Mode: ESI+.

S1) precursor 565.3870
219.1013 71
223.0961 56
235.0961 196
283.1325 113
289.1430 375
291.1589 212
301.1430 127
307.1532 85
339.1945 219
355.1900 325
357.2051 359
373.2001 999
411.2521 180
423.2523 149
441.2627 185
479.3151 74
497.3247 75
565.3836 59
Tentative composition C36H53O5+. Class: Prenol lipids. RT 551 s.
Fragment ions: m/z 565.3836 C36H53O5+ precursor | m/z 497.3247 C31H45O5+ loss of C5H8 | m/z 479.3151 C31H43O4+ loss of C5H10O | m/z 441.2627 C27H37O5+ | m/z 423.2523 C27H35O4+ | m/z 411.2521 C26H35O4+ | m/z 373.2001 C22H29O5+ | m/z 357.2051 C22H29O4+ | m/z 355.1900 C22H27O4+ | m/z 339.1945 C22H27O3+ | m/z 307.1532 C17H23O5+ | m/z 301.1430 C18H21O4+ | m/z 291.1589 C17H23O4+ | m/z 289.1430 C17H21O4+ | m/z 283.1325 C18H19O3+ | m/z 235.0961 C13H15O4+ | m/z 223.0961 C12H15O4+ | m/z 219.1013 C13H15O3+

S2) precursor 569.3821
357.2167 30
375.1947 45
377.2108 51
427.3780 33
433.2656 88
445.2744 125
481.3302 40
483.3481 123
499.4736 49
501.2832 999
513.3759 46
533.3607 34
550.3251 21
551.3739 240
Ion formula C35H53O6+; adduct and structure open. A better scan would help confirm this. Some main peaks are unassigned, so the spectrum may be mixed. RT 556 s.

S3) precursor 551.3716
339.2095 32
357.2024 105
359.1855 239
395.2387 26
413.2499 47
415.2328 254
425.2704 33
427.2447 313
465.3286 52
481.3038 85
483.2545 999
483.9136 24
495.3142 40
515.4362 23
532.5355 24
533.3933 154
Tentative composition C35H51O5+. A better scan would help confirm this. Some main peaks are unassigned, so the spectrum may be mixed. RT 568 s.

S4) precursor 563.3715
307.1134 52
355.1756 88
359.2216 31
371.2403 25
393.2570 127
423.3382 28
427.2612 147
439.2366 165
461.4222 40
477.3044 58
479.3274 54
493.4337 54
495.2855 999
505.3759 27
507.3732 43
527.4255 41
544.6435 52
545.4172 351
Tentative composition C36H51O5+. This ion alone may not settle the call. Some main peaks are unassigned, so the spectrum may be mixed. RT 564 s.

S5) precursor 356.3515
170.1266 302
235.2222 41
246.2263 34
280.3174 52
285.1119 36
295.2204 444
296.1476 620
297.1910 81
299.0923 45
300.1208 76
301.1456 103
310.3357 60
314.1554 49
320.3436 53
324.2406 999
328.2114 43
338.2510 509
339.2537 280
Tentative composition C22H46NO2+. Some main peaks are unassigned, so the spectrum may be mixed. RT 558 s.

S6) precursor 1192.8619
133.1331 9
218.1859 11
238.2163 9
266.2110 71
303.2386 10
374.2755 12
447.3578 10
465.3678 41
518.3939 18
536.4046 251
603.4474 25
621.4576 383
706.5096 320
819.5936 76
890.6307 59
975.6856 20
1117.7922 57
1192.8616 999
Ion C61H114N11O12+, likely [M+H]+ of C61H113N11O12; structure open. RT 560 s.

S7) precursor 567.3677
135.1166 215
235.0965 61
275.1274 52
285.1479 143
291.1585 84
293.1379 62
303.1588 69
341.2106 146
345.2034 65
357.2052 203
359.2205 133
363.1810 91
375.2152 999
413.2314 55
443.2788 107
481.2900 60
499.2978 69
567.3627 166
Tentative composition C35H51O6+. RT 559 s.
Fragment ions: m/z 567.3627 C35H51O6+ precursor | m/z 443.2788 C27H39O5+ | m/z 413.2314 C25H33O5+ | m/z 375.2152 C22H31O5+ | m/z 359.2205 C22H31O4+ | m/z 357.2052 C22H29O4+ | m/z 341.2106 C22H29O3+ | m/z 303.1588 C18H23O4+ | m/z 293.1379 C16H21O5+ | m/z 291.1585 C17H23O4+ | m/z 285.1479 C18H21O3+ | m/z 275.1274 C16H19O4+ | m/z 235.0965 C13H15O4+ | m/z 135.1166 C10H15+

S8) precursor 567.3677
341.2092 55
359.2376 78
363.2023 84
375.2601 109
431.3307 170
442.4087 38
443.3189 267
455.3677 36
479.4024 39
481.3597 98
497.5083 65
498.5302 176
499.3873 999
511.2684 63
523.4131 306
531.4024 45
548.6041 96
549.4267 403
Tentative composition C35H51O6+. A better scan would help confirm this. Some main peaks are unassigned, so the spectrum may be mixed. RT 559 s.

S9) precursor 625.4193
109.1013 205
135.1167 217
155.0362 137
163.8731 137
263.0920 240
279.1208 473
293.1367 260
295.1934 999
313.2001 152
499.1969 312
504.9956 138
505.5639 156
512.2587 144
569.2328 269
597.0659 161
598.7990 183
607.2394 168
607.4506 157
Fragments with one fitting formula: 135.1167 C10H15+, 109.1013 C8H13+. No formula scored well. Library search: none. RT 552 s.

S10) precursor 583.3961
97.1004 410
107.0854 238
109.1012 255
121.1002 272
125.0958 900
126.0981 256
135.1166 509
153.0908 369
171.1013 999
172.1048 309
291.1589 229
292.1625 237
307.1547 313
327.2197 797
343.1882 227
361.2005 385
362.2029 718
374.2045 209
Tentative composition C36H55O6+. A better scan would help confirm this. RT 558 s.
Fragment ions: m/z 361.2005 C21H29O5+ | m/z 343.1882 C21H27O4+ | m/z 291.1589 C17H23O4+ | m/z 171.1013 C9H15O3+ | m/z 153.0908 C9H13O2+ | m/z 135.1166 C10H15+ | m/z 125.0958 C8H13O+ | m/z 121.1002 C9H13+ | m/z 109.1012 C8H13+ | m/z 107.0854 C8H11+ | m/z 97.1004 C7H13+

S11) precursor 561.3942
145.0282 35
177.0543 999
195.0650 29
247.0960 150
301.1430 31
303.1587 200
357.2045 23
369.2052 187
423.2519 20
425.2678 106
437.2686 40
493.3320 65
Ranked ion formulas (unconfirmed): C37H53O4+ (90% of fragment height). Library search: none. RT 556 s.

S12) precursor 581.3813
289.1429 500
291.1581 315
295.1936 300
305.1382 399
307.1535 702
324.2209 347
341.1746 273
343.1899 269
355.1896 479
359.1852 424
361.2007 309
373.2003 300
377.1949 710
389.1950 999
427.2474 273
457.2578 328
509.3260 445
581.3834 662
Tentative composition C36H53O6+. RT 553 s.
Fragment ions: m/z 581.3834 C36H53O6+ precursor | m/z 509.3260 C32H45O5+ loss of C4H8O | m/z 457.2578 C27H37O6+ | m/z 427.2474 C26H35O5+ | m/z 389.1950 C22H29O6+ | m/z 377.1949 C21H29O6+ | m/z 373.2003 C22H29O5+ | m/z 361.2007 C21H29O5+ | m/z 359.1852 C21H27O5+ | m/z 355.1896 C22H27O4+ | m/z 343.1899 C21H27O4+ | m/z 341.1746 C21H25O4+ | m/z 307.1535 C17H23O5+ | m/z 305.1382 C17H21O5+ | m/z 291.1581 C17H23O4+ | m/z 289.1429 C17H21O4+

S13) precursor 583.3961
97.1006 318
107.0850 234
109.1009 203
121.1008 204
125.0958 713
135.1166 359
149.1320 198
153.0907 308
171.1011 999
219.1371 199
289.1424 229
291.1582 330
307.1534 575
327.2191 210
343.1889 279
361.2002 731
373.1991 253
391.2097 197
Tentative composition C36H55O6+. RT 558 s.
Fragment ions: m/z 391.2097 C22H31O6+ | m/z 373.1991 C22H29O5+ | m/z 361.2002 C21H29O5+ | m/z 343.1889 C21H27O4+ | m/z 307.1534 C17H23O5+ | m/z 291.1582 C17H23O4+ | m/z 289.1424 C17H21O4+ | m/z 219.1371 C14H19O2+ | m/z 171.1011 C9H15O3+ | m/z 153.0907 C9H13O2+ | m/z 149.1320 C11H17+ | m/z 135.1166 C10H15+ | m/z 125.0958 C8H13O+ | m/z 121.1008 C9H13+ | m/z 109.1009 C8H13+ | m/z 107.0850 C8H11+ | m/z 97.1006 C7H13+

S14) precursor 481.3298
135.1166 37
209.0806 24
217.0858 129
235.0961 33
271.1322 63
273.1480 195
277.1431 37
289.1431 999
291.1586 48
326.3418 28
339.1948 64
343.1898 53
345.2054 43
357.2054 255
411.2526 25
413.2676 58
Ranked ion formulas (unconfirmed): C31H45O4+ (94% of fragment height). If right, neutral C31H44O4, [M+H]+. If C31H45O4+: fragments: 413.2676 C26H37O4+, 357.2054 C22H29O4+, 345.2054 C21H29O4+, 343.1898 C21H27O4+, 339.1948 C22H27O3+, 291.1586 C17H23O4+, 289.1431 C17H21O4+, 273.1480 C17H21O3+, 271.1322 C17H19O3+, 217.0858 C13H13O3+. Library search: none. RT 564 s.

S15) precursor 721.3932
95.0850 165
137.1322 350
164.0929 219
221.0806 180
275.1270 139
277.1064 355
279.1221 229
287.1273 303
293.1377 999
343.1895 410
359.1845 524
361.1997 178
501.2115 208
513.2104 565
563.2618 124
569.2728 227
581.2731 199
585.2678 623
Ranked ion formulas (unconfirmed): C42H57O10+ (96% of fragment height). If right, neutral C42H56O10, [M+H]+. If C42H57O10+: main product ions: 585.2678 C32H41O10+, 581.2731 C33H41O9+, 569.2728 C32H41O9+, 563.2618 C33H39O8+, 513.2104 C28H33O9+, 501.2115 C27H33O9+, 361.1997 C21H29O5+, 359.1845 C21H27O5+, 343.1895 C21H27O4+, 293.1377 C16H21O5+, 287.1273 C17H19O4+, 279.1221 C15H19O5+, 277.1064 C15H17O5+, 275.1270 C16H19O4+, 221.0806 C12H13O4+, 137.1322 C10H17+, 95.0850 C7H11+. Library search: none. RT 556 s.

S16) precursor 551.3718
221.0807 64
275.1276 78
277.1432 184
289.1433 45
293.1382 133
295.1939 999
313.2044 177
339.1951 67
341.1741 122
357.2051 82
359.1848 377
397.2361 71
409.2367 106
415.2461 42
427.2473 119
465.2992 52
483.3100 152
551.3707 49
Tentative composition C35H51O5+. RT 557 s.
Fragment ions: m/z 551.3707 C35H51O5+ precursor | m/z 483.3100 C30H43O5+ loss of C5H8 | m/z 465.2992 C30H41O4+ loss of C5H10O | m/z 427.2473 C26H35O5+ | m/z 415.2461 C25H35O5+ | m/z 409.2367 C26H33O4+ | m/z 397.2361 C25H33O4+ | m/z 359.1848 C21H27O5+ | m/z 357.2051 C22H29O4+ | m/z 341.1741 C21H25O4+ | m/z 339.1951 C22H27O3+ | m/z 293.1382 C16H21O5+ | m/z 289.1433 C17H21O4+ | m/z 277.1432 C16H21O4+ | m/z 275.1276 C16H19O4+ | m/z 221.0807 C12H13O4+
Candidates for C35H50O5 [M+H]+, with the chance of each: CC(C)=CCCC(C)=CCC12CC3C(C4OC4(C)C)C(CC=C(C)C)(C1=O)C(=O)C(C(=O)C(C)C)(C2=O)C3(C)C, p=0.28 | something else, p=0.72

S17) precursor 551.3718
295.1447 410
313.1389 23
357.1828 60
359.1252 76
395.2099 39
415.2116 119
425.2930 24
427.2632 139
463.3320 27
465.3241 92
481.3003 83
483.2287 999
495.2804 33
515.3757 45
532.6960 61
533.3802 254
Tentative composition C35H51O5+. A better scan would help confirm this. Some main peaks are unassigned, so the spectrum may be mixed. RT 558 s.

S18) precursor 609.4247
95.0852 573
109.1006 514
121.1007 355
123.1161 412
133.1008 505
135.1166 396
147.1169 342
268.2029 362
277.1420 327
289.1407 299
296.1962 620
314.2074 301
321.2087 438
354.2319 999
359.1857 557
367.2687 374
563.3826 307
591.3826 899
Losses from the precursor: C2H6O to 563.3826. Fragments with one fitting formula: 147.1169 C11H15+, 135.1166 C10H15+, 133.1008 C10H13+, 123.1161 C9H15+, 121.1007 C9H13+, 109.1006 C8H13+, 95.0852 C7H11+. No formula scored well. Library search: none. RT 566 s.

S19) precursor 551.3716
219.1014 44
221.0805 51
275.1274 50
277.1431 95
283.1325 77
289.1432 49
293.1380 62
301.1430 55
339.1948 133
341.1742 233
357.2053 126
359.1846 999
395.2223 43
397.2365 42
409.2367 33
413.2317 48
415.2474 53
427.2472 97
Ion C35H51O5+, likely [M+H]+ of C35H50O5; structure open. Class: Prenol lipids. RT 567 s.
Fragment ions: m/z 427.2472 C26H35O5+ | m/z 415.2474 C25H35O5+ | m/z 413.2317 C25H33O5+ | m/z 397.2365 C25H33O4+ | m/z 359.1846 C21H27O5+ | m/z 357.2053 C22H29O4+ | m/z 341.1742 C21H25O4+ | m/z 339.1948 C22H27O3+ | m/z 301.1430 C18H21O4+ | m/z 293.1380 C16H21O5+ | m/z 289.1432 C17H21O4+ | m/z 283.1325 C18H19O3+ | m/z 277.1431 C16H21O4+ | m/z 275.1274 C16H19O4+ | m/z 221.0805 C12H13O4+ | m/z 219.1014 C13H15O3+

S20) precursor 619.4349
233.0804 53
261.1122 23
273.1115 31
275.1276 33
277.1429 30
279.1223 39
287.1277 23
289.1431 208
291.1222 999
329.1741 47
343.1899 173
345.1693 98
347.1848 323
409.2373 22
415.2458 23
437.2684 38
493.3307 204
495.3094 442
Ranked ion formulas (unconfirmed): C40H59O5+ (100% of fragment height). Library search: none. RT 568 s.

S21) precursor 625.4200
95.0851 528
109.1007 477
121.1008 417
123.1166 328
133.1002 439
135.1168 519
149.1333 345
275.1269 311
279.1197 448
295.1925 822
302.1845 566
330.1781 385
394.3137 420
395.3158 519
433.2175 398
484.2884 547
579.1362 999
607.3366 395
Fragments with one fitting formula: 135.1168 C10H15+, 133.1002 C10H13+, 123.1166 C9H15+, 121.1008 C9H13+, 109.1007 C8H13+, 95.0851 C7H11+. No formula scored well. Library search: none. RT 562 s.

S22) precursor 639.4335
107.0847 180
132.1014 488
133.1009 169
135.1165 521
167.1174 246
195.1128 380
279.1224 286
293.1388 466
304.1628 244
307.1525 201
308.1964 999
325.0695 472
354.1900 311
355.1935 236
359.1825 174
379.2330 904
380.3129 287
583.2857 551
Fragments with one fitting formula: 167.1174 C9H15N2O+, 135.1165 C10H15+, 133.1009 C10H13+, 132.1014 C6H14NO2+, 107.0847 C8H11+. No formula scored well. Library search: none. RT 570 s.

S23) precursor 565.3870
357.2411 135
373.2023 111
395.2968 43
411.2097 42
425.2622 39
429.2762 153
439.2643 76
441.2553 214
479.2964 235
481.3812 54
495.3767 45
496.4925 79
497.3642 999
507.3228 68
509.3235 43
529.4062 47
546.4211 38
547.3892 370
Tentative composition C36H53O5+. A better scan would help confirm this. RT 551 s.

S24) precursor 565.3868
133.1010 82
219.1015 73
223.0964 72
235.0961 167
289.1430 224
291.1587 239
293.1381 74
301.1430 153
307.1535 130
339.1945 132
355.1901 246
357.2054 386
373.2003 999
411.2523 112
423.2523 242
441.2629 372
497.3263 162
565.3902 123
Tentative composition C36H53O5+. Class: Prenol lipids. RT 561 s.
Fragment ions: m/z 565.3902 C36H53O5+ precursor | m/z 497.3263 C31H45O5+ loss of C5H8 | m/z 441.2629 C27H37O5+ | m/z 423.2523 C27H35O4+ | m/z 411.2523 C26H35O4+ | m/z 373.2003 C22H29O5+ | m/z 357.2054 C22H29O4+ | m/z 355.1901 C22H27O4+ | m/z 339.1945 C22H27O3+ | m/z 307.1535 C17H23O5+ | m/z 301.1430 C18H21O4+ | m/z 293.1381 C16H21O5+ | m/z 291.1587 C17H23O4+ | m/z 289.1430 C17H21O4+ | m/z 235.0961 C13H15O4+ | m/z 223.0964 C12H15O4+ | m/z 219.1015 C13H15O3+ | m/z 133.1010 C10H13+

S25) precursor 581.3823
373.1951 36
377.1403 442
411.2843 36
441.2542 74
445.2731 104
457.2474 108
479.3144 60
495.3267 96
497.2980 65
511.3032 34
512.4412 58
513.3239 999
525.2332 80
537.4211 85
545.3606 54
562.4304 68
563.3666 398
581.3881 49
Tentative composition C36H53O6+. A better scan would help confirm this. RT 563 s.

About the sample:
Source given for the study: soil microbial community
Acquired on: LTQ Orbitrap Velos Pro
Preparation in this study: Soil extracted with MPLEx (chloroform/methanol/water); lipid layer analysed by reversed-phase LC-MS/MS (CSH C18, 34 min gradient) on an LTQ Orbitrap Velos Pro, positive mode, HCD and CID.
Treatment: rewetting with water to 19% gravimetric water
Material: arid grassland soil
Time: 90 min after wet-up
Method: LC-MS/MS positive mode, reversed-phase lipidomics
Data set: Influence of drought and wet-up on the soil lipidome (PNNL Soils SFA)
